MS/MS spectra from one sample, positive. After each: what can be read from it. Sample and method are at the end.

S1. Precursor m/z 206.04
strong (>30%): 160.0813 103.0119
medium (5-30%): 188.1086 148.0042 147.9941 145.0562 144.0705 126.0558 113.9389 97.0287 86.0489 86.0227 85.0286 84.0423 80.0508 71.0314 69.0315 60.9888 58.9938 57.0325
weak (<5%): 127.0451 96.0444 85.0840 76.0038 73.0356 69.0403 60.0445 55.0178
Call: Likely inorganic or metal-containing ion. A better scan would help confirm this. Estimated probability 0.78. The spectrum may be mixed. Retention 1.2 min.

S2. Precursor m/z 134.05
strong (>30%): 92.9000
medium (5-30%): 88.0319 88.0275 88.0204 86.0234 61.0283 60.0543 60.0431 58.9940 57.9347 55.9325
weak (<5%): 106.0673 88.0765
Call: Likely inorganic or metal-containing ion. A better scan would help confirm this. Estimated probability 0.78. Retention 1.2 min.

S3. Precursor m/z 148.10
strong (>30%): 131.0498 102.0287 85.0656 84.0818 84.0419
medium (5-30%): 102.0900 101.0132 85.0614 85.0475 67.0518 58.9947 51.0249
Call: Likely inorganic or metal-containing ion. A better scan would help confirm this. Estimated probability 0.78. The spectrum may be mixed. Retention 1.2 min.

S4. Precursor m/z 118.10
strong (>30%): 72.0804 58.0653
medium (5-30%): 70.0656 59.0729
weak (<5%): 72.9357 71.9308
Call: No confident match or formula. Retention 1.2 min.

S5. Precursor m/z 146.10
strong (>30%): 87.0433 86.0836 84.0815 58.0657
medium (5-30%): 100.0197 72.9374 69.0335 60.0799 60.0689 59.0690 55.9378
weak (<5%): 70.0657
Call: Likely inorganic or metal-containing ion. A better scan would help confirm this. Estimated probability 0.78. Retention 1.2 min.

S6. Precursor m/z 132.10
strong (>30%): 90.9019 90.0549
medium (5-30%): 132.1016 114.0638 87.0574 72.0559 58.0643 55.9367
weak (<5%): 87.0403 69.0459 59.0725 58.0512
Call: By mass alone: 90.0549 C3H8NO2+, 72.0559 C2H6N3+. The spectrum may be mixed. Retention 1.2 min.

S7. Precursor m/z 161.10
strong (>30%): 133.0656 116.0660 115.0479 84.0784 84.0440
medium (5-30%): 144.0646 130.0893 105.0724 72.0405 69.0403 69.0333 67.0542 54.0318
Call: Likely inorganic or metal-containing ion. A better scan would help confirm this. Estimated probability 0.78. Retention 1.2 min.

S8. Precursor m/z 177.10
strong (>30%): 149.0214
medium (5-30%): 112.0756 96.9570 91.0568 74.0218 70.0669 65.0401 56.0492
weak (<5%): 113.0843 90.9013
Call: Likely inorganic or metal-containing ion. A better scan would help confirm this. Estimated probability 0.78. Retention 1.2 min.

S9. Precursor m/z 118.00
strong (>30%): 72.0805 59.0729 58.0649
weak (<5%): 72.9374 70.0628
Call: Likely inorganic or metal-containing ion. A better scan would help confirm this. Estimated probability 0.78. Retention 1.2 min.

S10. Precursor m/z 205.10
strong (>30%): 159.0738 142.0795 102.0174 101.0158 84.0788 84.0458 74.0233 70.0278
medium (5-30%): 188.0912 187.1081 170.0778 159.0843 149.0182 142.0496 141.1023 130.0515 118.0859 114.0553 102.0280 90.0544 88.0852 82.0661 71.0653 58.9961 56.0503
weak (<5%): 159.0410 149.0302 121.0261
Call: Likely inorganic or metal-containing ion. A better scan would help confirm this. Estimated probability 0.78. Retention 1.2 min.

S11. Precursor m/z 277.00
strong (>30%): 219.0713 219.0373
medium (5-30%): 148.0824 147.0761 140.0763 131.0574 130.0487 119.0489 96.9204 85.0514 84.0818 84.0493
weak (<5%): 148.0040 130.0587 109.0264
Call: Likely inorganic or metal-containing ion. A better scan would help confirm this. Estimated probability 0.78. Retention 1.2 min.

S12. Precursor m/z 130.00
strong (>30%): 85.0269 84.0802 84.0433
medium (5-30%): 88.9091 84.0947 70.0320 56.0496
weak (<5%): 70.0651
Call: Likely inorganic or metal-containing ion. A better scan would help confirm this. Estimated probability 0.78. Retention 1.2 min.

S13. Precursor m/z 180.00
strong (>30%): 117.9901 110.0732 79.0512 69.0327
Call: Likely inorganic or metal-containing ion. A better scan would help confirm this. Estimated probability 0.78. Retention 1.2 min.

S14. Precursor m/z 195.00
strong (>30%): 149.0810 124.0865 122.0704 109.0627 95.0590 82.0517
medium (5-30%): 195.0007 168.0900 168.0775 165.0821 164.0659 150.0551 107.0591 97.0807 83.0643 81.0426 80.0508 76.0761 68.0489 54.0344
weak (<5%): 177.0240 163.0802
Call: Not annotated. Retention 1.2 min.

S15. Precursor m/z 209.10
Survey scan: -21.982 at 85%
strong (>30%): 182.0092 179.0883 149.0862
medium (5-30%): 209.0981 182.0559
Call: Likely inorganic or metal-containing ion. A better scan would help confirm this. Estimated probability 0.78. Retention 1.2 min.

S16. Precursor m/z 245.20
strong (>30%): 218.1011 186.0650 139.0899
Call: Likely inorganic or metal-containing ion. A better scan would help confirm this. Estimated probability 0.78. Retention 1.2 min.

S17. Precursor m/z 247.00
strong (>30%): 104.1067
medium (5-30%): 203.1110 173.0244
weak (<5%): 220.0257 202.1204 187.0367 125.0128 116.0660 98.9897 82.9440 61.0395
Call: Likely inorganic or metal-containing ion. A better scan would help confirm this. Estimated probability 0.78. Retention 1.2 min.

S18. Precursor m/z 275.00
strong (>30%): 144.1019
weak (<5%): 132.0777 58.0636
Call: Likely inorganic or metal-containing ion. A better scan would help confirm this. Estimated probability 0.78. Retention 1.2 min.

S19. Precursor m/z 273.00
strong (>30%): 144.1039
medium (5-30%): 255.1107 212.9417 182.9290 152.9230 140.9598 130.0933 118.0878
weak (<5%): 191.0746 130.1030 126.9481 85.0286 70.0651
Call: Likely inorganic or metal-containing ion. A better scan would help confirm this. Estimated probability 0.78. Retention 1.3 min.

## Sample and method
Organism or sample type: Mus musculus
Acquired on: ABI Sciex 5600 TripleTOF
Preparation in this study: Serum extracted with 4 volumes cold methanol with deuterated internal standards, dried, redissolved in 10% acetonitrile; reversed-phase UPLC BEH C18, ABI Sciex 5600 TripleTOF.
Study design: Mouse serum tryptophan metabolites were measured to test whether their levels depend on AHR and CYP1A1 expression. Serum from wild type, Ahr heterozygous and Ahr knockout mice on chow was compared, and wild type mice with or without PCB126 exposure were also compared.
This injection: genotype: Ahr heterozygous (Ahr+/-); treatment: none (chow diet); material: serum; chromatography: Reversed phase; ACQUITY UPLC BEH C18 (100 x 2.1mm,1.7um)
Project: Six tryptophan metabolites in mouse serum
